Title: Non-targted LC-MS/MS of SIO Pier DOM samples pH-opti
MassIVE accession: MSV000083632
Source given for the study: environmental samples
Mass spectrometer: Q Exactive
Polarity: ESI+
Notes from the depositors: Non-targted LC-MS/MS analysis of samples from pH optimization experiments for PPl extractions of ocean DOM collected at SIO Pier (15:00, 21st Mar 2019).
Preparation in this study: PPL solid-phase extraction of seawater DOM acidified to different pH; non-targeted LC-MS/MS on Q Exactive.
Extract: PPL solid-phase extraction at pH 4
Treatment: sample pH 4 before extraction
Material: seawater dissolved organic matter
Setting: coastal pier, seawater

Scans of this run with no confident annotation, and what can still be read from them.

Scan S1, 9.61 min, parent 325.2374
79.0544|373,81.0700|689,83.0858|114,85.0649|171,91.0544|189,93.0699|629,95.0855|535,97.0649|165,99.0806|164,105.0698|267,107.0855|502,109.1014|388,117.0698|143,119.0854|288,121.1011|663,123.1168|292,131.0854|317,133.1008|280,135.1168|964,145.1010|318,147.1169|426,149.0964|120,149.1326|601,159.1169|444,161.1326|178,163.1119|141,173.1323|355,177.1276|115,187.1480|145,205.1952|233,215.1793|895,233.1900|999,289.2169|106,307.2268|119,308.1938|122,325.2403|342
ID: Probably MG 16:3, C19H32O4, as [M+H]+.
Fragment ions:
- 79.0544 C6H7+
- 81.0700 C6H9+
- 83.0858 C6H11+
- 85.0649 C5H9O+
- 91.0544 C7H7+
- 93.0699 C7H9+
- 95.0855 C7H11+
- 97.0649 C6H9O+
- 99.0806 C6H11O+
- 105.0698 C8H9+
- 107.0855 C8H11+
- 109.1014 C8H13+
- 117.0698 C9H9+
- 119.0854 C9H11+
- 121.1011 C9H13+
- 123.1168 C9H15+
- 131.0854 C10H11+ (C9H22O4 lost)
- 133.1008 C10H13+ (C9H20O4 lost)
- 135.1168 C10H15+ (C9H18O4 lost)
- 145.1010 C11H13+ (C8H20O4 lost)
- 147.1169 C11H15+ (C8H18O4 lost)
- 149.0964 C10H13O+ (C9H20O3 lost)
- 149.1326 C11H17+ (C8H16O4 lost)
- 159.1169 C12H15+ (C7H18O4 lost)
- 161.1326 C12H17+ (C7H16O4 lost)
- 163.1119 C11H15O+ (C8H18O3 lost)
- 173.1323 C13H17+ (C6H16O4 lost)
- 177.1276 C12H17O+ (C7H16O3 lost)
- 205.1952 C15H25+ (C4H8O4 lost)
- 215.1793 C16H23+ (C3H10O4 lost)
- 233.1900 C16H25O+ (C3H8O3 lost)
- 289.2169 C19H29O2+ (2 H2O lost)
- 307.2268 C19H31O3+ (H2O lost)
- 325.2403 C19H33O4+ (precursor)

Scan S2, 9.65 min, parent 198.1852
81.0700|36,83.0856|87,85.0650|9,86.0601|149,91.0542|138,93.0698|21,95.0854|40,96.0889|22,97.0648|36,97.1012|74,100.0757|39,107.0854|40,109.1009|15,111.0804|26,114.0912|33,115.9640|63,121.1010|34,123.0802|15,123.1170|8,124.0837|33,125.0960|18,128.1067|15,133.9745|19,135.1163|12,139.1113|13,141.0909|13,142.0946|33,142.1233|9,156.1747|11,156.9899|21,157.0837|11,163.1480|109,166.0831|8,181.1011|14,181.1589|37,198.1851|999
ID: Likely formula C12H23NO ([M+H]+, ion C12H24NO+).
Fragment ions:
- 81.0700 C6H9+ (C6H15NO lost)
- 83.0856 C6H11+ (C6H13NO lost)
- 85.0650 C5H9O+ (C7H15N lost)
- 86.0601 C4H8NO+ (C8H16 lost)
- 91.0542 C7H7+ (C5H17NO lost)
- 93.0698 C7H9+ (C5H15NO lost)
- 95.0854 C7H11+ (C5H13NO lost)
- 97.0648 C6H9O+ (C6H15N lost)
- 97.1012 C7H13+ (C5H11NO lost)
- 100.0757 C5H10NO+ (C7H14 lost)
- 107.0854 C8H11+ (C4H13NO lost)
- 109.1009 C8H13+ (C4H11NO lost)
- 111.0804 C7H11O+ (C5H13N lost)
- 114.0912 C6H12NO+ (C6H12 lost)
- 121.1010 C9H13+ (C3H11NO lost)
- 123.1170 C9H15+ (C3H9NO lost)
- 125.0960 C8H13O+ (C4H11N lost)
- 128.1067 C7H14NO+ (C5H10 lost)
- 135.1163 C10H15+ (C2H9NO lost)
- 139.1113 C9H15O+ (C3H9N lost)
- 142.1233 C8H16NO+ (C4H8 lost)
- 156.1747 C10H22N+ (C2H2O lost)
- 163.1480 C12H19+ (H2O + NH3 lost)
- 181.1589 C12H21O+ (NH3 lost)
- 198.1851 C12H24NO+ (precursor)

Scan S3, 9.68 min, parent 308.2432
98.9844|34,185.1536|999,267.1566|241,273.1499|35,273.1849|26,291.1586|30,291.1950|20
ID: Composition C15H34NO5+; not identified further. Another ion of the same compound would help confirm this. Much of the strong signal is not assigned to this ion.

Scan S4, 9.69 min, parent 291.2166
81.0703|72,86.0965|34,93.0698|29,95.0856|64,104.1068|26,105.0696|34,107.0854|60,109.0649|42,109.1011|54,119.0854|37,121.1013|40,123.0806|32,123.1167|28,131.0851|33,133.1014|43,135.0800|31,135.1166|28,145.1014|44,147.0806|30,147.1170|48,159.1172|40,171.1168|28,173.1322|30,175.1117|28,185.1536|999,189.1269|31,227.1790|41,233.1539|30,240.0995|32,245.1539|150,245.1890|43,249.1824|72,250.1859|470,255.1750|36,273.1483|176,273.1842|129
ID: Tentatively 2-[2-(2-hydroxyethoxy)ethoxy]ethyl nonanoate, CCCCCCCCC(=O)OCCOCCOCCO or a related isomer (C15H30O5, [M+H]+). Class: Fatty Acyls.
Fragment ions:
- 81.0703 C6H9+
- 95.0856 C7H11+ (C8H20O5 lost)
- 107.0854 C8H11+ (C7H20O5 lost)
- 109.0649 C7H9O+ (C8H22O4 lost)
- 109.1011 C8H13+ (C7H18O5 lost)
- 133.1014 C10H13+ (C5H18O5 lost)
- 145.1014 C11H13+ (C4H18O5 lost)
- 147.1170 C11H15+ (C4H16O5 lost)
- 159.1172 C12H15+ (C3H16O5 lost)
- 185.1536 C11H21O2+ (C4H10O3 lost)
Structure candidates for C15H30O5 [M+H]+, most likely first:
- 2-[2-(2-hydroxyethoxy)ethoxy]ethyl nonanoate, CCCCCCCCC(=O)OCCOCCOCCO (0.42)
- not listed (0.58)

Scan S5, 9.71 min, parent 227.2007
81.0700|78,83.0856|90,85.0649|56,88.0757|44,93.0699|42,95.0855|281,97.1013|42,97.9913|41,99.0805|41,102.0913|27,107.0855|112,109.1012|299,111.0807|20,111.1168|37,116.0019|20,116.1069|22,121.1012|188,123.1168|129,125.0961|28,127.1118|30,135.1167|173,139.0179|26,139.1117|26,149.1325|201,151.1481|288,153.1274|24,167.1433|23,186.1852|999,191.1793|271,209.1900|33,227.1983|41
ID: Likely formula C14H26O2 ([M+H]+, ion C14H27O2+).
Fragment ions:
- 81.0700 C6H9+ (C8H18O2 lost)
- 83.0856 C6H11+ (C8H16O2 lost)
- 85.0649 C5H9O+ (C9H18O lost)
- 93.0699 C7H9+ (C7H18O2 lost)
- 95.0855 C7H11+ (C7H16O2 lost)
- 97.1013 C7H13+ (C7H14O2 lost)
- 99.0805 C6H11O+ (C8H16O lost)
- 107.0855 C8H11+ (C6H16O2 lost)
- 109.1012 C8H13+ (C6H14O2 lost)
- 121.1012 C9H13+ (C5H14O2 lost)
- 123.1168 C9H15+ (C5H12O2 lost)
- 149.1325 C11H17+ (C3H10O2 lost)
- 151.1481 C11H19+ (C3H8O2 lost)
- 191.1793 C14H23+ (2 H2O lost)
- 227.1983 C14H27O2+ (precursor)

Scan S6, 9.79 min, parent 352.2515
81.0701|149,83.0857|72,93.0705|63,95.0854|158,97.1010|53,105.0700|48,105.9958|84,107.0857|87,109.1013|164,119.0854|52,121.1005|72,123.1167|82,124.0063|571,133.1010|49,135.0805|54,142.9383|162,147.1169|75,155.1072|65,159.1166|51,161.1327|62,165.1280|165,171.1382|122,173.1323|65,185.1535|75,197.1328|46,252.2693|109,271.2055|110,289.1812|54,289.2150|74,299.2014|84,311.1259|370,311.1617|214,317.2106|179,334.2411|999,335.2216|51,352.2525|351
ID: Ion formula probably C17H38NO4S+. This spectrum alone may not be enough to confirm it.
Fragment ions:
- 81.0701 C6H9+
- 83.0857 C6H11+
- 93.0705 C7H9+
- 95.0854 C7H11+
- 97.1010 C7H13+
- 105.0700 C8H9+
- 105.9958 C2H4NO2S+
- 107.0857 C8H11+
- 109.1013 C8H13+
- 119.0854 C9H11+
- 121.1005 C9H13+
- 123.1167 C9H15+
- 124.0063 C2H6NO3S+
- 133.1010 C10H13+
- 135.0805 C9H11O+
- 147.1169 C11H15+
- 155.1072 C9H15O2+ (C8H23NO2S lost)
- 159.1166 C12H15+ (C5H23NO4S lost)
- 161.1327 C12H17+ (C5H21NO4S lost)
- 165.1280 C11H17O+ (C6H21NO3S lost)
- 171.1382 C10H19O2+ (C7H19NO2S lost)
- 173.1323 C13H17+ (C4H21NO4S lost)
- 185.1535 C11H21O2+ (C6H17NO2S lost)
- 252.2693 C17H34N+ (H4O4S lost)
- 334.2411 C17H36NO3S+ (H2O lost)
- 352.2525 C17H38NO4S+ (precursor)

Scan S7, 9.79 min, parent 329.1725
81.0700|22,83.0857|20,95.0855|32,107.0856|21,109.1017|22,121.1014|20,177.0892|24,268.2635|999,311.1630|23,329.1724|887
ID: Likely formula C18H26O4 ([M+Na]+, ion C18H26NaO4+).

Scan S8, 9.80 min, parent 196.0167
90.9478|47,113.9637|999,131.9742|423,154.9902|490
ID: Likely inorganic or metal-containing ion.

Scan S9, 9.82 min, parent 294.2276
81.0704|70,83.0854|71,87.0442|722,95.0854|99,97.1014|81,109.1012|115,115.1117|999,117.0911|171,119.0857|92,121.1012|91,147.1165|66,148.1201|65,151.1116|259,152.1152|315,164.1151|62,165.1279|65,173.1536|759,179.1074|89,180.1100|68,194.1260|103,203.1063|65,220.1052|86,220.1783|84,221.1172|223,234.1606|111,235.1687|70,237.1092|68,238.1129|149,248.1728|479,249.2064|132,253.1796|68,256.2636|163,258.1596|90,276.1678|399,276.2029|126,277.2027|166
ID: Likely formula C14H28O5 ([M+NH4]+, ion C14H32NO5+).
Fragment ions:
- 81.0704 C6H9+
- 83.0854 C6H11+
- 87.0442 C4H7O2+
- 95.0854 C7H11+ (C7H21NO5 lost)
- 97.1014 C7H13+ (C7H19NO5 lost)
- 109.1012 C8H13+ (C6H19NO5 lost)
- 115.1117 C7H15O+ (C7H17NO4 lost)
- 117.0911 C6H13O2+ (C8H19NO3 lost)
- 119.0857 C9H11+ (C5H21NO5 lost)
- 121.1012 C9H13+ (C5H19NO5 lost)
- 147.1165 C11H15+ (C3H17NO5 lost)
- 151.1116 C10H15O+ (C4H17NO4 lost)
- 165.1279 C11H17O+ (C3H15NO4 lost)
- 173.1536 C10H21O2+ (C4H11NO3 lost)
- 249.2064 C13H29O4+ (CH3NO lost)

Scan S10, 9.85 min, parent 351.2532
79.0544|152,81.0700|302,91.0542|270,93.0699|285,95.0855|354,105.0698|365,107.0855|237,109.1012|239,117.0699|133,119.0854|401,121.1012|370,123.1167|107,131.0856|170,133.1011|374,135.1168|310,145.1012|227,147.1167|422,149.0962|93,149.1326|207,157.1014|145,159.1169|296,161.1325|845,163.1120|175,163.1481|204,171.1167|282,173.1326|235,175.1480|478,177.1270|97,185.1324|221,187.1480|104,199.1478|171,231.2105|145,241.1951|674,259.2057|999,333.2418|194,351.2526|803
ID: Probably MG 18:4, C21H34O4, as [M+H]+.
Fragment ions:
- 79.0544 C6H7+
- 81.0700 C6H9+
- 91.0542 C7H7+
- 93.0699 C7H9+
- 95.0855 C7H11+
- 105.0698 C8H9+
- 107.0855 C8H11+
- 109.1012 C8H13+
- 117.0699 C9H9+
- 119.0854 C9H11+
- 121.1012 C9H13+
- 123.1167 C9H15+
- 131.0856 C10H11+
- 133.1011 C10H13+
- 135.1168 C10H15+
- 145.1012 C11H13+
- 147.1167 C11H15+
- 149.0962 C10H13O+
- 149.1326 C11H17+
- 157.1014 C12H13+ (C9H22O4 lost)
- 159.1169 C12H15+ (C9H20O4 lost)
- 161.1325 C12H17+ (C9H18O4 lost)
- 163.1120 C11H15O+ (C10H20O3 lost)
- 163.1481 C12H19+ (C9H16O4 lost)
- 171.1167 C13H15+ (C8H20O4 lost)
- 173.1326 C13H17+ (C8H18O4 lost)
- 175.1480 C13H19+ (C8H16O4 lost)
- 177.1270 C12H17O+ (C9H18O3 lost)
- 185.1324 C14H17+ (C7H18O4 lost)
- 187.1480 C14H19+ (C7H16O4 lost)
- 231.2105 C17H27+ (C4H8O4 lost)
- 241.1951 C18H25+ (C3H10O4 lost)
- 259.2057 C18H27O+ (C3H8O3 lost)
- 333.2418 C21H33O3+ (H2O lost)
- 351.2526 C21H35O4+ (precursor)

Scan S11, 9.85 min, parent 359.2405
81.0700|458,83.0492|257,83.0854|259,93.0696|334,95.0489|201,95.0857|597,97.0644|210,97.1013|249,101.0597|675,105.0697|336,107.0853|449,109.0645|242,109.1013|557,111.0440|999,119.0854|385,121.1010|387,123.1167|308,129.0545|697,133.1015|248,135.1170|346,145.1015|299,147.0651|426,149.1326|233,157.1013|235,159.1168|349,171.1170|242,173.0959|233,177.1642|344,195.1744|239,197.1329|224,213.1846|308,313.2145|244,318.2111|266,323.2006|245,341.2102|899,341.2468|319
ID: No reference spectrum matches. No confident formula. By mass alone: 171.1170 C13H15+, 159.1168 C12H15+, 157.1013 C12H13+, 149.1326 C11H17+, 147.0651 C6H11O4+, 145.1015 C11H13+, 135.1170 C10H15+, 133.1015 C10H13+, 129.0545 C6H9O3+, 123.1167 C9H15+, 121.1010 C9H13+, 119.0854 C9H11+, 111.0440 C6H7O2+, 109.1013 C8H13+, 109.0645 C7H9O+, 107.0853 C8H11+, 105.0697 C8H9+, 101.0597 C5H9O2+, 97.1013 C7H13+, 97.0644 C6H9O+, 95.0857 C7H11+, 95.0489 C6H7O+, 93.0696 C7H9+, 83.0854 C6H11+, 83.0492 C5H7O+, 81.0700 C6H9+.

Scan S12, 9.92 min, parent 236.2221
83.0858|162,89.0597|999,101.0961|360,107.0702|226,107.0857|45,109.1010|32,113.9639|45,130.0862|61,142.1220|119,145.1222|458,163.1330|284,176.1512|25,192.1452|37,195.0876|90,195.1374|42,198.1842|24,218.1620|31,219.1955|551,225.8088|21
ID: Likely 1-[2-(2-butoxyethoxy)ethoxy]butane, CCCCOCCOCCOCCCC (C12H26O3, [M+NH4]+). Class: Organooxygen compounds.
Fragment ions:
- 83.0858 C6H11+ (C6H19NO3 lost)
- 101.0961 C6H13O+ (C6H17NO2 lost)
- 107.0702 C4H11O3+ (C8H19N lost)
- 107.0857 C8H11+ (C4H19NO3 lost)
- 163.1330 C8H19O3+ (C4H11N lost)
- 219.1955 C12H27O3+ (NH3 lost)
Structure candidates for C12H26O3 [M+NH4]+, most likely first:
- 1-[2-(2-butoxyethoxy)ethoxy]butane, CCCCOCCOCCOCCCC (0.80)
- not listed (0.20)

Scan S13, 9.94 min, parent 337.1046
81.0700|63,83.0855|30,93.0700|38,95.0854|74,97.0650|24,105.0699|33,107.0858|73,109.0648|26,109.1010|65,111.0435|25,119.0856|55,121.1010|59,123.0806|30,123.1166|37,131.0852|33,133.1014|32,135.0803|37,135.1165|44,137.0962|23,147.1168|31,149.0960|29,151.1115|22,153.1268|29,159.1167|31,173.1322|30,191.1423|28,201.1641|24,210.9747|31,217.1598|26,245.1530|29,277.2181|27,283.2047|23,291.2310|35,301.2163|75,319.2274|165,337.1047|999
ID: Ion formula probably C18H18NaO5+.
Fragment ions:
- 81.0700 C6H9+
- 83.0855 C6H11+
- 93.0700 C7H9+
- 95.0854 C7H11+
- 97.0650 C6H9O+
- 105.0699 C8H9+
- 107.0858 C8H11+
- 109.0648 C7H9O+
- 109.1010 C8H13+
- 111.0435 C6H7O2+
- 119.0856 C9H11+
- 121.1010 C9H13+
- 123.0806 C8H11O+
- 131.0852 C10H11+
- 133.1014 C10H13+
- 135.0803 C9H11O+
- 135.1165 C10H15+
- 137.0962 C9H13O+
- 147.1168 C11H15+ (C7H3NaO5 lost)
- 149.0960 C10H13O+ (C8H5NaO4 lost)
- 151.1115 C10H15O+ (C8H3NaO4 lost)
- 159.1167 C12H15+ (C6H3NaO5 lost)
- 337.1047 C18H18NaO5+ (precursor)

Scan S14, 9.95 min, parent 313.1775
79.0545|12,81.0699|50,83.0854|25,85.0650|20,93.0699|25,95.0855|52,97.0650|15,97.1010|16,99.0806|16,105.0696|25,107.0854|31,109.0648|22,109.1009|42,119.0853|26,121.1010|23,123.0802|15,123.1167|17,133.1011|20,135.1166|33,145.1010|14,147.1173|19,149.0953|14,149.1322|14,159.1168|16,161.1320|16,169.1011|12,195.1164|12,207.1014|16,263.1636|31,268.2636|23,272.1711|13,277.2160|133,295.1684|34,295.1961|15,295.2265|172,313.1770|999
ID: Composition C18H26NaO3+; not identified further. Another ion of the same compound would help confirm this.
Fragment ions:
- 79.0545 C6H7+
- 81.0699 C6H9+
- 83.0854 C6H11+
- 85.0650 C5H9O+
- 93.0699 C7H9+
- 95.0855 C7H11+
- 97.0650 C6H9O+
- 97.1010 C7H13+
- 99.0806 C6H11O+
- 105.0696 C8H9+
- 107.0854 C8H11+
- 109.0648 C7H9O+
- 109.1009 C8H13+
- 119.0853 C9H11+ (C9H15NaO3 lost)
- 121.1010 C9H13+ (C9H13NaO3 lost)
- 123.0802 C8H11O+ (C10H15NaO2 lost)
- 123.1167 C9H15+ (C9H11NaO3 lost)
- 133.1011 C10H13+ (C8H13NaO3 lost)
- 135.1166 C10H15+ (C8H11NaO3 lost)
- 145.1010 C11H13+ (C7H13NaO3 lost)
- 147.1173 C11H15+ (C7H11NaO3 lost)
- 149.0953 C10H13O+ (C8H13NaO2 lost)
- 149.1322 C11H17+ (C7H9NaO3 lost)
- 159.1168 C12H15+ (C6H11NaO3 lost)
- 161.1320 C12H17+ (C6H9NaO3 lost)
- 169.1011 C13H13+ (C5H13NaO3 lost)
- 195.1164 C15H15+ (C3H11NaO3 lost)
- 207.1014 C12H15O3+ (C6H11Na lost)
- 263.1636 C16H23O3+ (C2H3Na lost)
- 313.1770 C18H26NaO3+ (precursor)

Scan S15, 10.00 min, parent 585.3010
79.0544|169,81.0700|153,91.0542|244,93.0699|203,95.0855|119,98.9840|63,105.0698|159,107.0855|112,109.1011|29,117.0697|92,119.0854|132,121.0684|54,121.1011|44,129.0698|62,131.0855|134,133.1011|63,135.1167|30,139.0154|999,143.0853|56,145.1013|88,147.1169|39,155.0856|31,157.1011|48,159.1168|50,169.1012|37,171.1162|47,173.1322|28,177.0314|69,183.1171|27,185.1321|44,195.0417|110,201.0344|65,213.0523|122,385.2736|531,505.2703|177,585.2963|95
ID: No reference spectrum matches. No confident formula. By mass alone: 145.1013 C11H13+, 143.0853 C11H11+, 133.1011 C10H13+, 131.0855 C10H11+, 129.0698 C10H9+, 119.0854 C9H11+, 117.0697 C9H9+, 107.0855 C8H11+, 105.0698 C8H9+, 95.0855 C7H11+, 93.0699 C7H9+, 91.0542 C7H7+, 81.0700 C6H9+, 79.0544 C6H7+.

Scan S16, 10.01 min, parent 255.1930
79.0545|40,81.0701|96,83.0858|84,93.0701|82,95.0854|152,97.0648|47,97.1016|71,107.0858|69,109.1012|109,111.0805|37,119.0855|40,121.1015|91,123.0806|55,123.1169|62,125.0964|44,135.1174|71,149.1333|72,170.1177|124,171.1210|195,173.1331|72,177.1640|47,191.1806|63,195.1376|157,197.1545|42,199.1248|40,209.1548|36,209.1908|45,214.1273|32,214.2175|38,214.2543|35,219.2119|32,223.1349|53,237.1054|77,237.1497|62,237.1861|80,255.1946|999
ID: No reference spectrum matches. No confident formula.
